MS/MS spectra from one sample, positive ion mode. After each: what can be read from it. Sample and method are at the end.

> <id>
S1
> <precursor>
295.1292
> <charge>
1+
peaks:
120.0810|1.000 = C8H10N+ phenylalanine immonium
188.0345|0.635
166.0865|0.560 = C9H12NO2+ (piece *NC(Cc1ccccc1)C(=O)O)
149.0600|0.425 = C9H9O2+ (piece *C(Cc1ccccc1)C(=O)O)
136.0760|0.389 = C8H10NO+
162.0553|0.370 = C9H8NO2+
130.0502|0.353 = C5H8NO3+ (piece *C(=O)CCC(N)C(=O)O)
84.0446|0.295 = C4H6NO+
191.1181|0.130 = C11H15N2O+
129.0660|0.129 = C5H9N2O2+
251.1028|0.119 = C12H15N2O4+ loss of C2H4O
147.0767|0.101 = C5H11N2O3+ (piece *NC(=O)CCC(N)C(=O)O)
121.0651|0.099 = C8H9O+
121.0843|0.094
186.0917|0.075 = C12H12NO+
86.0966|0.071 = C5H12N+
167.0899|0.068
131.0495|0.062 = C9H7O+
295.1294|0.062 = C14H19N2O5+ (precursor)
236.0558|0.057 = C11H10NO5+ loss of C3H9N
105.0337|0.056 = C7H5O+
83.0606|0.050 = C4H7N2+
$$$$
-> Likely Glutamylphenylalanine, NC(CCC(=O)NC(Cc1ccccc1)C(=O)O)C(=O)O (C14H18N2O5, [M+H]+). It comes off at 1.5 min.
Possible structures for C14H18N2O5 [M+H]+ (probability): 0.80 Glutamylphenylalanine, NC(CCC(=O)NC(Cc1ccccc1)C(=O)O)C(=O)O | 0.20 not listed

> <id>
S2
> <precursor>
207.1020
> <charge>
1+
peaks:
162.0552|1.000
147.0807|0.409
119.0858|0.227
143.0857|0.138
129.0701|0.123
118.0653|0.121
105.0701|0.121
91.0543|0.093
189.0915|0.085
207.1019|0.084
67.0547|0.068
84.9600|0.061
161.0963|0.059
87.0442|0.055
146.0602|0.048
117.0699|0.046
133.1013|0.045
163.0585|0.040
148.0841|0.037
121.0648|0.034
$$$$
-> The ion is C12H15O3+. Much of the strong signal is not assigned to this ion. It comes off at 1.4 min.

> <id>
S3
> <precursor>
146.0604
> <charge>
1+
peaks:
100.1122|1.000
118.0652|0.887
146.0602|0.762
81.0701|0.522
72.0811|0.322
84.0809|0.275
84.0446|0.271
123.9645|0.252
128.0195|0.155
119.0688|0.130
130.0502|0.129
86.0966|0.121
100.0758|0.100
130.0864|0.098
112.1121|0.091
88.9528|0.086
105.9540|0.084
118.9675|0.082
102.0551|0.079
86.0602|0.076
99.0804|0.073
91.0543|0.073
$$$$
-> Ion formula probably C9H8NO+. This scan alone may not settle the call. Much of the strong signal is not assigned to this ion. It comes off at 1.6 min.

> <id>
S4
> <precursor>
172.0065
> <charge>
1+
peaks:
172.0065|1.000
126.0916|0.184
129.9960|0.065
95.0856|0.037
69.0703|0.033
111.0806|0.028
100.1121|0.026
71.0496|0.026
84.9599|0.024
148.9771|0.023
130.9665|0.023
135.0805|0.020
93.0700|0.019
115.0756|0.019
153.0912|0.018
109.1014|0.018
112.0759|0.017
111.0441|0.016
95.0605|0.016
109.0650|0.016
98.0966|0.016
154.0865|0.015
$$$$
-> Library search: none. No formula scored well. Neutral losses: C2H2O to 129.9960. It comes off at 1.6 min.

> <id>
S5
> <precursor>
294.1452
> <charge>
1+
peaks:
120.0809|1.000 = C8H10N+
166.0865|0.948 = C9H12NO2+
86.0966|0.708 = C5H12N+
223.1081|0.342 = C11H15N2O3+ loss of C3H5NO
162.0552|0.331 = C9H8NO2+
136.0758|0.267 = C8H10NO+
182.0816|0.240 = C9H12NO3+
129.0659|0.232 = C5H9N2O2+
165.0547|0.197 = C9H9O3+
177.1024|0.155 = C10H13N2O+
101.0711|0.153 = C4H9N2O+
70.0655|0.131 = C4H8N+
85.0286|0.131 = C4H5O2+
84.0809|0.125 = C5H10N+
69.0339|0.124 = C4H5O+
261.0972|0.121
72.0811|0.098 = C4H10N+
120.0445|0.096 = C7H6NO+
167.0898|0.096
188.0343|0.093
91.8913|0.092
161.0599|0.091 = C10H9O2+
$$$$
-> [M+H]+ of C14H19N3O4; a weak lead is Ala-Gly-Phe, CC(N)C(=O)NCC(=O)NC(Cc1ccccc1)C(=O)O or something close to it. It comes off at 1.4 min.
Possible structures for C14H19N3O4 [M+H]+ (probability): 0.36 Ala-Gly-Phe, CC(N)C(=O)NCC(=O)NC(Cc1ccccc1)C(=O)O | 0.64 not listed

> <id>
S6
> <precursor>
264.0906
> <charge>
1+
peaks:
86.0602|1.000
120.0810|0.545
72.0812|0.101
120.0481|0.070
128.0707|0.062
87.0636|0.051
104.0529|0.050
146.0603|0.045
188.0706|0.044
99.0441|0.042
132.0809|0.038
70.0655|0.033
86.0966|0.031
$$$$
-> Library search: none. Formula candidates: C10H18NO5S+ (83% of fragment height). Top candidate: [M+H]+ of C10H17NO5S. Assuming C10H18NO5S+: assigned ions: 146.0603 C9H8NO+, 128.0707 C6H10NO2+, 120.0810 C8H10N+, 120.0481 C4H10NOS+, 104.0529 C4H10NS+, 99.0441 C5H7O2+, 86.0602 C4H8NO+, 72.0812 C4H10N+. It comes off at 1.6 min.

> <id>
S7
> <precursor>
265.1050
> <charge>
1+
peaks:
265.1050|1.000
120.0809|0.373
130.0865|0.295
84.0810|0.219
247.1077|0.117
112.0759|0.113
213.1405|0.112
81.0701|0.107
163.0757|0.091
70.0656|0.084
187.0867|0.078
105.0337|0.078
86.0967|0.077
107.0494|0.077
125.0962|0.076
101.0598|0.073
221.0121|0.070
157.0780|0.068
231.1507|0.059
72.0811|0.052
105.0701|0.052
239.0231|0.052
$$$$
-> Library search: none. No formula scored well. Fragments with one fitting formula: 130.0865 C6H12NO2+, 125.0962 C8H13O+, 120.0809 C8H10N+, 112.0759 C6H10NO+, 107.0494 C7H7O+, 105.0701 C8H9+, 101.0598 C5H9O2+, 86.0967 C5H12N+, 84.0810 C5H10N+, 81.0701 C6H9+, 72.0811 C4H10N+, 70.0656 C4H8N+. Possible markers: 120.0809 (phenylalanine immonium), 86.0967 (leucine or isoleucine immonium), 84.0810 (lysine or pipecolate immonium). It comes off at 1.5 min.

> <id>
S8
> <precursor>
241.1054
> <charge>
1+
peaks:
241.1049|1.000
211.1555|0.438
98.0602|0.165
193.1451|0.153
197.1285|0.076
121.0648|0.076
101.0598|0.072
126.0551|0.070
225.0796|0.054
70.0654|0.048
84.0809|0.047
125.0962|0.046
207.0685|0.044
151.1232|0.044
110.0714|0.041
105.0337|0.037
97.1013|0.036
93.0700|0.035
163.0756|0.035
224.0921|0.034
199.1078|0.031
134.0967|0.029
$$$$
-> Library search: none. No formula scored well. Fragments with one fitting formula: 134.0967 C9H12N+, 125.0962 C8H13O+, 121.0648 C8H9O+, 110.0714 C5H8N3+, 101.0598 C5H9O2+, 98.0602 C5H8NO+, 97.1013 C7H13+, 93.0700 C7H9+, 84.0809 C5H10N+, 70.0654 C4H8N+. It comes off at 1.6 min.

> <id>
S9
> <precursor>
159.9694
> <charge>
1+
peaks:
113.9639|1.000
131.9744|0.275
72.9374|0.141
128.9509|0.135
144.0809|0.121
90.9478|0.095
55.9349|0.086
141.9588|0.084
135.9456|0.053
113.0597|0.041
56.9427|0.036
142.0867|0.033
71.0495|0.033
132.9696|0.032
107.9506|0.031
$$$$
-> Reads as inorganic or metal-containing ion. It comes off at 1.5 min.

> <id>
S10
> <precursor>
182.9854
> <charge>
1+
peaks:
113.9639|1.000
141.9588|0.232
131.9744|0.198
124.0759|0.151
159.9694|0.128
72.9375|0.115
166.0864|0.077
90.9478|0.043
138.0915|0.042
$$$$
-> Reads as inorganic or metal-containing ion. It comes off at 1.5 min.

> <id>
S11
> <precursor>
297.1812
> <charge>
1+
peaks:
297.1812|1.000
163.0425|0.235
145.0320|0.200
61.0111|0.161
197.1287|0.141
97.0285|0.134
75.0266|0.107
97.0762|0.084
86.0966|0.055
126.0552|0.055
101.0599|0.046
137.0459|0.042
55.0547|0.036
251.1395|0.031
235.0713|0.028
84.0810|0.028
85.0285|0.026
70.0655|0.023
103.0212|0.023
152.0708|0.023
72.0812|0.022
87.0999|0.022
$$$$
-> Ion formula probably C15H25N2O4+. This scan alone may not settle the call. It comes off at 1.4 min.

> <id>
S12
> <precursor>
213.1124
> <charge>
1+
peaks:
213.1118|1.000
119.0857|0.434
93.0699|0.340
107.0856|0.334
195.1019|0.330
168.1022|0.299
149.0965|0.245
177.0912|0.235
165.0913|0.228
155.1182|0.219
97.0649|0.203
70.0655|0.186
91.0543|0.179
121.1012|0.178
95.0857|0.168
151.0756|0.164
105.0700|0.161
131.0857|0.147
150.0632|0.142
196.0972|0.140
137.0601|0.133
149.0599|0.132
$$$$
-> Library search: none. No formula scored well. Neutral losses: H2O to 195.1019, 2 H2O to 177.0912, CH2O2 + H2O to 149.0965. Fragments with one fitting formula: 168.1022 C9H14NO2+, 165.0913 C10H13O2+, 155.1182 C8H15N2O+, 151.0756 C9H11O2+, 149.0965 C10H13O+, 137.0601 C8H9O2+, 119.0857 C9H11+, 107.0856 C8H11+, 105.0700 C8H9+, 97.0649 C6H9O+, 95.0857 C7H11+, 93.0699 C7H9+, 91.0543 C7H7+, 70.0655 C4H8N+. Possible markers: 91.0543 (benzyl or tropylium), 70.0655 (proline immonium). It comes off at 1.4 min.

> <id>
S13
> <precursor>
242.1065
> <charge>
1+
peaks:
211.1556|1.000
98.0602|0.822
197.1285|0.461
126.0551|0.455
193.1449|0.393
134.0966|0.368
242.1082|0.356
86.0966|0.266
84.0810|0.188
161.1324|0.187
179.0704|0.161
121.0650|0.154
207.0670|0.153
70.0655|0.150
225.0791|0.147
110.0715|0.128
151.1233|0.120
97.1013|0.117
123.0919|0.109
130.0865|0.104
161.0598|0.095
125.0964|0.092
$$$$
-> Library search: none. No formula scored well. Neutral losses: NH3 to 225.0791. Fragments with one fitting formula: 151.1233 C9H15N2+, 134.0966 C9H12N+, 125.0964 C8H13O+, 123.0919 C7H11N2+, 121.0650 C8H9O+, 110.0715 C5H8N3+, 98.0602 C5H8NO+, 97.1013 C7H13+, 86.0966 C5H12N+, 84.0810 C5H10N+, 70.0655 C4H8N+. Possible markers: 86.0966 (leucine or isoleucine immonium), 84.0810 (lysine or pipecolate immonium), 70.0655 (proline immonium). It comes off at 1.6 min.

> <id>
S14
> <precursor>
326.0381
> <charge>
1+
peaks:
326.0380|1.000 = C11H12N5O3S2+ (precursor)
308.0274|0.750 = C11H10N5O2S2+ loss of H2O
233.0370|0.472 = C9H7N5OS+•
261.0319|0.415 = C10H7N5O2S+•
260.0240|0.258 = C10H6N5O2S+ loss of CH6OS
246.0446|0.212 = C10H8N5OS+ loss of CH4O2S
232.0290|0.164 = C9H6N5OS+ loss of C2H6O2S
295.0199|0.100 = C10H9N5O2S2+•
309.0304|0.096
70.0655|0.094 = C4H8N+
279.9961|0.077 = C9H6N5O2S2+ loss of C2H6O
279.0247|0.069
86.0966|0.065
262.0361|0.058
234.0432|0.047
213.1234|0.047
84.0809|0.042
280.0319|0.042 = C10H10N5OS2+ loss of CH2O2
265.0095|0.040
310.0230|0.040
138.1029|0.038
95.0604|0.036 = C5H7N2+
$$$$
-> Likely Urothion, CSc1c(C(O)CO)sc2nc3nc(N)[nH]c(=O)c3nc12 (C11H11N5O3S2, [M+H]+). It comes off at 1.5 min.
Possible structures for C11H11N5O3S2 [M+H]+ (probability): 0.77 Urothion, CSc1c(C(O)CO)sc2nc3nc(N)[nH]c(=O)c3nc12 | 0.23 not listed

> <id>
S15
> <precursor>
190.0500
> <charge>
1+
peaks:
162.0552|1.000 = C9H8NO2+ loss of CO
190.0500|0.831 = C10H8NO3+ (precursor)
146.0603|0.218 = C9H8NO+ loss of CO2
137.0599|0.121
173.0811|0.103
163.0585|0.087
155.0704|0.064
174.0551|0.057
127.0755|0.053
163.0505|0.037
81.0702|0.031
109.0650|0.030
$$$$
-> Likely formula C10H7NO3 ([M+H]+, ion C10H8NO3+). This scan alone may not settle the call. It comes off at 1.4 min.

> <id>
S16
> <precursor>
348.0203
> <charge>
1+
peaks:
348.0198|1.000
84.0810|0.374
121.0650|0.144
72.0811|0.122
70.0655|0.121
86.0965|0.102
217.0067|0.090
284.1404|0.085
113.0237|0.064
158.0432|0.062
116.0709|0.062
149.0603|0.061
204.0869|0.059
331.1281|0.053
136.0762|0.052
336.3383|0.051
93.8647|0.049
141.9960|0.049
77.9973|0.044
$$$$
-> The ion is C11H11N5NaO3S2+. Another ion of the same compound would help confirm this. It comes off at 1.5 min.

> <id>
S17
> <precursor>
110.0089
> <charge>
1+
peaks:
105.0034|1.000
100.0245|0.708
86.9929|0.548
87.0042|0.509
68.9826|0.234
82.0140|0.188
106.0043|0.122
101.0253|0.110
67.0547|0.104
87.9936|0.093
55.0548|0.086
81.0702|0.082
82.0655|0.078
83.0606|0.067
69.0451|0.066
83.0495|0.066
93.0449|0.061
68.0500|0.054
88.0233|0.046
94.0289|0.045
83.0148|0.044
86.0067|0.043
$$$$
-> Reads as magnesium adduct ion (MgC3H4NO2+). It comes off at 1.4 min.

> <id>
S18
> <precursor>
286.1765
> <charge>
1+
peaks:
70.0655|1.000 = C4H8N+
251.0950|0.400
86.0966|0.209 = C5H12N+
233.0845|0.199
127.0866|0.179 = C6H11N2O+
142.1228|0.178 = C8H16NO+
155.0817|0.173 = C7H11N2O2+
286.1761|0.159 = C13H24N3O4+ (precursor)
113.0210|0.149
81.0701|0.136 = C6H9+
123.1169|0.129 = C9H15+
241.1185|0.096 = C11H17N2O4+ loss of C2H7N
142.0865|0.093 = C7H12NO2+
144.1021|0.090 = C7H14NO2+
252.0984|0.080
116.0707|0.076 = C5H10NO2+
141.1275|0.074 = C9H17O+
72.0812|0.073 = C4H10N+
115.0866|0.069 = C5H11N2O+
130.0864|0.059 = C6H12NO2+
234.0884|0.053
98.0601|0.049 = C5H8NO+
$$$$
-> Likely formula C13H23N3O4 ([M+H]+, ion C13H24N3O4+). It comes off at 1.5 min.
Possible structures for C13H23N3O4 [M+H]+ (probability): 0.39 Pro-Gly-Ile, CCC(C)C(NC(=O)CNC(=O)C1CCCN1)C(=O)O | 0.05 Leu-Pro-Gly, CC(C)CC(N)C(=O)N1CCCC1C(=O)NCC(=O)O | 0.03 Gly-Pro-Leu, CC(C)CC(NC(=O)C1CCCN1C(=O)CN)C(=O)O | 0.53 not listed

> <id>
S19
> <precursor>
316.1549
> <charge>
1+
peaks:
316.1548|1.000 = C18H22NO4+ (precursor)
216.1022|0.292 = C13H14NO2+
101.0598|0.097 = C5H9O2+
149.0600|0.090 = C9H9O2+
55.0548|0.088 = C4H7+
285.1363|0.075 = C17H19NO3+•
185.0838|0.055 = C12H11NO+•
217.1057|0.043
150.0633|0.026
83.0493|0.025 = C5H7O+
70.0655|0.019 = C4H8N+
216.1232|0.018 = C10H18NO4+
105.0337|0.017 = C7H5O+
86.0965|0.016 = C5H12N+
286.1400|0.015
59.0496|0.014 = C3H7O+
284.1285|0.013 = C17H18NO3+ loss of CH4O
$$$$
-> Ion formula probably C18H22NO4+. It comes off at 1.4 min.

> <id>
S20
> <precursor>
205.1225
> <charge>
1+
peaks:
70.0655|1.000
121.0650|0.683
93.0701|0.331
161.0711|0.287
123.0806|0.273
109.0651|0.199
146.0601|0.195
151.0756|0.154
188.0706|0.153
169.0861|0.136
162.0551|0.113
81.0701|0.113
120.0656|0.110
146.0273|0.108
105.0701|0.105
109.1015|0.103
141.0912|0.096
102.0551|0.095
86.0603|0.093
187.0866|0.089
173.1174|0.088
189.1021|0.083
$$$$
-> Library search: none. No formula scored well. Fragments with one fitting formula: 151.0756 C9H11O2+, 123.0806 C8H11O+, 121.0650 C8H9O+, 109.1015 C8H13+, 109.0651 C7H9O+, 105.0701 C8H9+, 93.0701 C7H9+, 81.0701 C6H9+, 70.0655 C4H8N+. Possible markers: 70.0655 (proline immonium). It comes off at 1.6 min.

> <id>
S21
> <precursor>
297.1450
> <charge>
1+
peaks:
297.1449|1.000 = C14H21N2O5+ (precursor)
188.0343|0.374
126.0551|0.312 = C6H8NO2+
162.0552|0.289 = C9H8NO2+
251.1393|0.246 = C13H19N2O3+ loss of CH2O2
70.0655|0.200 = C4H8N+
197.1285|0.148 = C10H17N2O2+
166.0500|0.137 = C8H8NO3+
189.0377|0.132
97.0761|0.114 = C5H9N2+
251.1022|0.106 = C12H15N2O4+ loss of C2H6O
136.0760|0.101 = C8H10NO+
105.0336|0.098 = C7H5O+
108.0446|0.094 = C6H6NO+
120.0808|0.078 = C8H10N+
163.0425|0.072
86.0965|0.067 = C5H12N+
163.0584|0.056
101.0597|0.049 = C5H9O2+
84.0809|0.049 = C5H10N+
55.0548|0.045 = C4H7+
252.1425|0.043
$$$$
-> Likely formula C14H20N2O5 ([M+H]+, ion C14H21N2O5+). This scan alone may not settle the call. It comes off at 1.5 min.

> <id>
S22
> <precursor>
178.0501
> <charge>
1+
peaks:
178.0501|1.000 = C9H8NO3+ (precursor)
150.0916|0.707
105.0337|0.590 = C7H5O+ loss of C2H3NO2
160.0759|0.456
146.0240|0.241
119.0494|0.171 = C8H7O+ loss of CHNO2
150.0553|0.156 = C8H8NO2+ loss of CO
73.0288|0.127 = C3H5O2+
122.0601|0.117 = C7H8NO+ loss of C2O2
135.0318|0.112 = C7H5NO2+•
120.0811|0.090
149.0235|0.090 = C8H5O3+ loss of CH3N
58.0657|0.084
88.0217|0.083
131.9746|0.072
91.0543|0.072 = C7H7+ loss of C2HNO3
151.0950|0.068
91.8909|0.064
134.0601|0.062 = C8H8NO+ loss of CO2
105.0701|0.053
121.0649|0.051
97.0648|0.047
$$$$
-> Likely formula C9H7NO3 ([M+H]+, ion C9H8NO3+). It comes off at 1.6 min.
Possible structures (probability): 0.07 Benzadox, O=C(O)CONC(=O)c1ccccc1 as [M+H-H2O]+ | 0.03 8-amino-3-hydroxychromen-2-one, Nc1cccc2cc(O)c(=O)oc12 as [M+H]+ | 0.90 not listed

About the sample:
Organism: Mus musculus
Acquired on: Q Exactive
Study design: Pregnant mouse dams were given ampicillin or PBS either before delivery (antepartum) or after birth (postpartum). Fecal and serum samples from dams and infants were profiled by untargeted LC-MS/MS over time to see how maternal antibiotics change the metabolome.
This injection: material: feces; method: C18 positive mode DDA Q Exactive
Dataset: Maternal Infant Mouse Antibiotics
